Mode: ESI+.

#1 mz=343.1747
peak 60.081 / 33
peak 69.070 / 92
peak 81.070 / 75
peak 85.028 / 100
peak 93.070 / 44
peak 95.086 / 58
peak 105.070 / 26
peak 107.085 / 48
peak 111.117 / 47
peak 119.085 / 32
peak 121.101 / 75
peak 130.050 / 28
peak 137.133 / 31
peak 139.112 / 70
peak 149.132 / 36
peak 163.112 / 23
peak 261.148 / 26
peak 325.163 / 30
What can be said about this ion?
Ion C17H27O7+, likely [M+H]+ of C17H26O7; structure open. Elutes at 3.4 min.
Peak formulas, by exact mass: 325.163: C17H25O6+ | 261.148: C16H21O3+ | 163.112: C11H15O+ | 149.132: C11H17+ | 139.112: C9H15O+ | 137.133: C10H17+ | 121.101: C9H13+ | 119.085: C9H11+ | 111.117: C8H15+ | 107.085: C8H11+ | 105.070: C8H9+ | 95.086: C7H11+ | 93.070: C7H9+ | 85.028: C4H5O2+ | 81.070: C6H9+ | 69.070: C5H9+

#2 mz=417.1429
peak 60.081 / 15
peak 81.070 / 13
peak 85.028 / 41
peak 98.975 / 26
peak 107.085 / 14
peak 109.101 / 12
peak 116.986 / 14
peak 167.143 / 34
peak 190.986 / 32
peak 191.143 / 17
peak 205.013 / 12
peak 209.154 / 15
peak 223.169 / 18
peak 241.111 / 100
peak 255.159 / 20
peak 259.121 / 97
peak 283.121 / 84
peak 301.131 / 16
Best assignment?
Neutral losses: C6H8O6 to 241.111. Low-mass fragments fit 167.143 C11H19O+, 109.101 C8H13+, 107.085 C8H11+, 85.028 C4H5O2+, 81.070 C6H9+, 60.081 C3H10N+. Possible markers: 85.028 (the acylcarnitine marker). Candidate ion formulas, none certain: C16H25N4O7S+ (score 0.21, explains 94%). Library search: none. Elutes at 3.5 min.

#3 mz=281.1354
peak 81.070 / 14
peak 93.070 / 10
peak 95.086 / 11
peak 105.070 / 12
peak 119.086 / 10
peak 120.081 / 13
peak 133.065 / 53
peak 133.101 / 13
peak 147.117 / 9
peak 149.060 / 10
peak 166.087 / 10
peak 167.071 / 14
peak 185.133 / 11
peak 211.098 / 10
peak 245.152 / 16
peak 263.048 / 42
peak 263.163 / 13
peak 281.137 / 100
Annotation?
Low-mass fragments fit 119.086 C9H11+, 105.070 C8H9+, 95.086 C7H11+, 93.070 C7H9+, 81.070 C6H9+. No formula scored well. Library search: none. Elutes at 3.5 min.

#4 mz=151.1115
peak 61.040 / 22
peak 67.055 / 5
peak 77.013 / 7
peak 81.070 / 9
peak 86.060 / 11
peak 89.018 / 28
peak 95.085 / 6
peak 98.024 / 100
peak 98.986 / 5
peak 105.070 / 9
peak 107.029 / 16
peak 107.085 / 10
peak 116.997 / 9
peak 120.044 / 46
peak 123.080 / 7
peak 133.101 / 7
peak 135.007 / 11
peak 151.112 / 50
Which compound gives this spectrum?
The ion is C10H15O+. This ion alone may not settle the call. Much of the strong signal is not assigned to this ion. Elutes at 3.7 min.

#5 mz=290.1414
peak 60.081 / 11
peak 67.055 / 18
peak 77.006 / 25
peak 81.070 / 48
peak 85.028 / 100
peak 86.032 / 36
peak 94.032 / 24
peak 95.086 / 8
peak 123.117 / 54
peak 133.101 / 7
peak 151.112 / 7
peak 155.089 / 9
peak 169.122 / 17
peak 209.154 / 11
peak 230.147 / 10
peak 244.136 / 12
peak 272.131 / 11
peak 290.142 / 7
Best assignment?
Ion formula probably C13H24NO4S+. Elutes at 3.8 min.
Peak formulas, by exact mass: 290.142: C13H24NO4S+ precursor | 272.131: C13H22NO3S+ | 244.136: C12H22NO2S+ | 209.154: C13H21O2+ | 169.122: C10H17O2+ | 155.089: C9H15S+ | 151.112: C10H15O+ | 133.101: C10H13+ | 123.117: C9H15+ | 95.086: C7H11+ | 94.032: C2H8NOS+ | 85.028: C4H5O2+ | 81.070: C6H9+ | 77.006: C2H5OS+ | 67.055: C5H7+ | 60.081: C3H10N+

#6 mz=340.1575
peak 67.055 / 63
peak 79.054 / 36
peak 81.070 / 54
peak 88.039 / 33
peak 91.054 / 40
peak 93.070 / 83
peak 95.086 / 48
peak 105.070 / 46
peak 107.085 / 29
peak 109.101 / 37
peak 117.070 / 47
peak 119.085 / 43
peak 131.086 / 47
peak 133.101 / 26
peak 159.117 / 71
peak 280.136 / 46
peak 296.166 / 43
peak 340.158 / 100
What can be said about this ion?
Ion formula probably C17H26NO4S+. Elutes at 3.9 min.
Peak formulas, by exact mass: 340.158: C17H26NO4S+ precursor | 280.136: C15H22NO2S+ | 159.117: C12H15+ | 133.101: C10H13+ | 131.086: C10H11+ | 119.085: C9H11+ | 117.070: C9H9+ | 109.101: C8H13+ | 107.085: C8H11+ | 105.070: C8H9+ | 95.086: C7H11+ | 93.070: C7H9+ | 91.054: C7H7+ | 88.039: C3H6NO2+ | 81.070: C6H9+ | 79.054: C6H7+ | 67.055: C5H7+

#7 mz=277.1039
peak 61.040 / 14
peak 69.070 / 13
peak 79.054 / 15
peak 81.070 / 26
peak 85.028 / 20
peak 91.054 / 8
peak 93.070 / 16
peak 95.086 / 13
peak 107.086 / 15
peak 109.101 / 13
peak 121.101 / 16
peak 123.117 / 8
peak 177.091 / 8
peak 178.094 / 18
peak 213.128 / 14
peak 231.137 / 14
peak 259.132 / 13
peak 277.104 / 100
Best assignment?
Low-mass fragments fit 123.117 C9H15+, 121.101 C9H13+, 109.101 C8H13+, 107.086 C8H11+, 95.086 C7H11+, 93.070 C7H9+, 91.054 C7H7+, 85.028 C4H5O2+, 81.070 C6H9+, 79.054 C6H7+, 69.070 C5H9+. Possible markers: 91.054 (benzyl or tropylium). No formula scored well. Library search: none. Elutes at 4.1 min.

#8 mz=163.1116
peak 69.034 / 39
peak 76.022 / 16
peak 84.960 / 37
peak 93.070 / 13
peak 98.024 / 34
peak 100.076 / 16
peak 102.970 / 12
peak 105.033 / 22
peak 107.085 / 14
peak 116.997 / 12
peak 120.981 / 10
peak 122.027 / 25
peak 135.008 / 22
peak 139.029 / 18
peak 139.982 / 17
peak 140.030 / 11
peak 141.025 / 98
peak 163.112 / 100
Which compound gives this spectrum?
Ion formula probably C11H15O+. Much of the strong signal is not assigned to this ion. Elutes at 4.1 min.

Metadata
Species: Homo sapiens
Instrument: Q Exactive
Method: C18 RP-UHPLC, positive mode, Q Exactive
Material: urine
Project: IIN - Seed Urine Data
